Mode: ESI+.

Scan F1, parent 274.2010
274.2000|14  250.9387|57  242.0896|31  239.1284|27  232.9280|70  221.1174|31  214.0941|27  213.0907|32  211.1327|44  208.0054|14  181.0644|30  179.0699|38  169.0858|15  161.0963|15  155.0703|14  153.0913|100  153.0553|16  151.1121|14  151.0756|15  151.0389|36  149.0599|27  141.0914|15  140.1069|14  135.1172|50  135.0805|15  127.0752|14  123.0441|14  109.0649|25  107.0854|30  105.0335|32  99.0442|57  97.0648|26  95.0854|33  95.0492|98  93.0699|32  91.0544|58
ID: The ion is C14H28NO4+. This scan alone may not settle the call. (p = 0.95). RT 1.7 min.
Peak assignments: m/z 91.0544 C7H7+; m/z 93.0699 C7H9+; m/z 95.0492 C6H7O+; m/z 95.0854 C7H11+; m/z 97.0648 C6H9O+; m/z 99.0442 C5H7O2+; m/z 105.0335 C7H5O+; m/z 107.0854 C8H11+; m/z 109.0649 C7H9O+; m/z 123.0441 C7H7O2+; m/z 127.0752 C7H11O2+; m/z 135.0805 C9H11O+; m/z 135.1172 C10H15+; m/z 141.0914 C8H13O2+; m/z 149.0599 C9H9O2+; m/z 161.0963 C11H13O+; m/z 211.1327 C12H19O3+ loss of C2H9NO; m/z 274.2000 C14H28NO4+ (precursor)

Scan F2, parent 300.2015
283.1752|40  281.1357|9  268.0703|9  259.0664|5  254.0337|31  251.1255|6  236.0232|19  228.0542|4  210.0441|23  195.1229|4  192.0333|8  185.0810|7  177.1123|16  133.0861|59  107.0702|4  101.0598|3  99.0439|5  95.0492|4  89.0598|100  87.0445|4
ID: [M+NH4]+ of C12H26O7, probably Hexaethylene glycol, OCCOCCOCCOCCOCCOCCO. (p = 0.79). RT 1.7 min.
Peak assignments: m/z 87.0445 C4H7O2+; m/z 89.0598 C4H9O2+ (*CCOCCO); m/z 99.0439 C5H7O2+; m/z 133.0861 C6H13O3+ (*CCOCCOCCO); m/z 283.1752 C12H27O7+ loss of NH3
Chance of each structure for C12H26O7 [M+NH4]+: Hexaethylene glycol, OCCOCCOCCOCCOCCOCCO: 0.79; none of these: 0.21

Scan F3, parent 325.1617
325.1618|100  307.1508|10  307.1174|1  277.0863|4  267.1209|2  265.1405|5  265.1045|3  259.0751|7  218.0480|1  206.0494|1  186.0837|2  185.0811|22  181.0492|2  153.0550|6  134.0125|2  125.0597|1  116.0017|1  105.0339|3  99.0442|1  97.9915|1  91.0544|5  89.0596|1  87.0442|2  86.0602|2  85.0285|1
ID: Ion C15H26NaO6+, likely [M+Na]+ of C15H26O6; structure open. This scan alone may not settle the call. (p = 0.89). RT 1.6 min.
Peak assignments: m/z 87.0442 C4H7O2+; m/z 91.0544 C7H7+; m/z 99.0442 C5H7O2+; m/z 105.0339 C7H5O+; m/z 153.0550 C8H9O3+; m/z 185.0811 C9H13O4+; m/z 265.1045 C12H18NaO5+ loss of C3H8O; m/z 265.1405 C13H22NaO4+ loss of C2H4O2; m/z 267.1209 C12H20NaO5+ loss of C3H6O; m/z 307.1508 C15H24NaO5+ loss of H2O; m/z 325.1618 C15H26NaO6+ (precursor)

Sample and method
Source: Homo sapiens
Mass spectrometer: Q Exactive
Run details: method: C18 positive ESI, Q Exactive; clinical group: healthy; extract: ethanol-water (9:1); material: vagina
Data set: Amerindians UrbanizationGradient
Tags: feces, urine, skin, urban
MassIVE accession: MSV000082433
